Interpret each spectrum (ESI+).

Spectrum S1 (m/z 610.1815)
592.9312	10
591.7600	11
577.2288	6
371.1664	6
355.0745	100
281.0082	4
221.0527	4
Likely siloxane background ion. This scan alone may not settle the call. Estimated probability 0.93. RT = 89.2 min

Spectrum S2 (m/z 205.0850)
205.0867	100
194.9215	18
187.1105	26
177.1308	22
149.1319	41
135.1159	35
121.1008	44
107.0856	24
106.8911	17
Ion formula probably C12H13O3+. This scan alone may not settle the call. RT = 89.2 min

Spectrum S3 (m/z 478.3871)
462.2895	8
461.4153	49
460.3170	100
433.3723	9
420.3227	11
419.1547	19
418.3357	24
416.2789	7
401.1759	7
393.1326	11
Ion formula probably C29H52NO4+. Another ion of the same compound would help confirm this. RT = 89.3 min

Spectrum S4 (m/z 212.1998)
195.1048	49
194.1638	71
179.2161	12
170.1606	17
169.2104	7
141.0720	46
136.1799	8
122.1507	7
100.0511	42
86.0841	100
Ion formula probably C13H26NO+. This scan alone may not settle the call. Much of the strong signal is not assigned to this ion. RT = 89.3 min

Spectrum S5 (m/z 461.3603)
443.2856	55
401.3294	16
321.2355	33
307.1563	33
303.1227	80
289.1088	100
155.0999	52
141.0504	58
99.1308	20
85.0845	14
Ion formula probably C29H49O4+. This scan alone may not settle the call. Much of the strong signal is not assigned to this ion. RT = 89.3 min

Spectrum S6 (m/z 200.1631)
200.1640	37	precursor
158.1172	100	C8H16NO2+
140.1261	5
140.1066	10	C8H14NO+
139.1227	11
116.1068	87	C6H14NO+
98.0963	17	C6H12N+
Likely formula C11H21NO2 ([M+H]+, ion C11H22NO2+). Estimated probability 0.74. RT = 89.4 min

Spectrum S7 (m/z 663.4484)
607.3892	24	C38H56O4P+
551.3269	77	C34H48O4P+
495.2641	100	C30H40O4P+
439.2021	12	C26H32O4P+
[M+H]+ of C42H63O4P, probably Tris(2,4-di-tert-butylphenyl)phosphate, CC(C)(C)c1ccc(OP(=O)(Oc2ccc(C(C)(C)C)cc2C(C)(C)C)Oc2ccc(C(C)(C)C)cc2C(C)(C)C)c(C(C)(C)C)c1. This scan alone may not settle the call. Estimated probability 0.73. RT = 89.4 min.
Ranked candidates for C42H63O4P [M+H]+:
  Tris(2,4-di-tert-butylphenyl)phosphate, CC(C)(C)c1ccc(OP(=O)(Oc2ccc(C(C)(C)C)cc2C(C)(C)C)Oc2ccc(C(C)(C)C)cc2C(C)(C)C)c(C(C)(C)C)c1 73%
  tris(3,5-ditert-butylphenyl) phosphate, CC(C)(C)c1cc(OP(=O)(Oc2cc(C(C)(C)C)cc(C(C)(C)C)c2)Oc2cc(C(C)(C)C)cc(C(C)(C)C)c2)cc(C(C)(C)C)c1 4%
  something else 23%

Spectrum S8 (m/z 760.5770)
743.8978	7
742.9867	14
505.1496	21
504.2153	10
503.3183	7
431.1067	10
429.2240	7
282.1024	6
281.0370	11
184.0254	100	C7H6NO5+
Tentatively the lipid PC 34:1 (C42H82NO8P, [M+H]+). This scan alone may not settle the call. Estimated probability 0.57. RT = 89.5 min

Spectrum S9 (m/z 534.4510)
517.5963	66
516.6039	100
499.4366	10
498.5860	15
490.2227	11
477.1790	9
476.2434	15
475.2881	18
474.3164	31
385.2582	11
Ion formula probably C33H60NO4+. This scan alone may not settle the call. RT = 89.7 min

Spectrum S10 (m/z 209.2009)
209.2005	100	precursor
182.1899	7	C12H24N+
166.1586	1	C11H20N+
153.1382	2	C9H17N2+
152.1430	1	C10H18N+
139.1227	4	C8H15N2+
110.0964	1	C7H12N+
100.1120	12	C6H14N+
Likely formula C13H24N2 ([M+H]+, ion C13H25N2+). Estimated probability 0.82. RT = 89.7 min

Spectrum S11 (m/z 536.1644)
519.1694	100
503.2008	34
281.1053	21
Likely siloxane background ion. This scan alone may not settle the call. Estimated probability 0.93. RT = 89.8 min

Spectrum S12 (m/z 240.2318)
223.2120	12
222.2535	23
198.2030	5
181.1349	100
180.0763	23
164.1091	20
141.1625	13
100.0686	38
Ion formula probably C15H30NO+. This scan alone may not settle the call. Much of the strong signal is not assigned to this ion. RT = 89.8 min

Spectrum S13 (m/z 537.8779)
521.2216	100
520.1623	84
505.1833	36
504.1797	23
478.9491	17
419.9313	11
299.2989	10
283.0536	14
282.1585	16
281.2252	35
Likely inorganic or metal-containing ion. This scan alone may not settle the call. Estimated probability 0.78. RT = 89.9 min

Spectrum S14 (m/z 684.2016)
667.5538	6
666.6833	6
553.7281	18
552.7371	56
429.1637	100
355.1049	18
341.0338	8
Likely siloxane background ion. This scan alone may not settle the call. Estimated probability 0.93. RT = 89.9 min

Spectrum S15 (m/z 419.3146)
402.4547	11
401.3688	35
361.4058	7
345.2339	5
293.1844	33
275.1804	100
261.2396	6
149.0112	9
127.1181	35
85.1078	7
Ion formula probably C26H43O4+. This scan alone may not settle the call. Much of the strong signal is not assigned to this ion. RT = 89.9 min

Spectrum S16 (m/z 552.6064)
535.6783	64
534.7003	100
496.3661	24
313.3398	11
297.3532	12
Ion formula probably C37H78NO+. RT = 90.0 min

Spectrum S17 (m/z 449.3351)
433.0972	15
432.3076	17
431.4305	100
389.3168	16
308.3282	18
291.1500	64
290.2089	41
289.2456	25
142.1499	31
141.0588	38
Neutral losses: NH3 to 432.3076, C2H4O2 to 389.3168. RT = 90.0 min

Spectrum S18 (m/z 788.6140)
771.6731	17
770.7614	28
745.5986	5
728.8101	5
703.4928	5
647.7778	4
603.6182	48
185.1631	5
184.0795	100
Ion formula probably C44H87NO8P+. This scan alone may not settle the call. RT = 90.0 min

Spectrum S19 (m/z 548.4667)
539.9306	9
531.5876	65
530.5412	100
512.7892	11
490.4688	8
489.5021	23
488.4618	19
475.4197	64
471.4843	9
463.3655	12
Ion formula probably C34H62NO4+. This scan alone may not settle the call. RT = 90.0 min

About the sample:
Organism: Homo sapiens
Mass spectrometer: LTQ Orbitrap Velos
Treatment: mock infection (control)
Material: primary lung fibroblasts
Time: 24 h
Method: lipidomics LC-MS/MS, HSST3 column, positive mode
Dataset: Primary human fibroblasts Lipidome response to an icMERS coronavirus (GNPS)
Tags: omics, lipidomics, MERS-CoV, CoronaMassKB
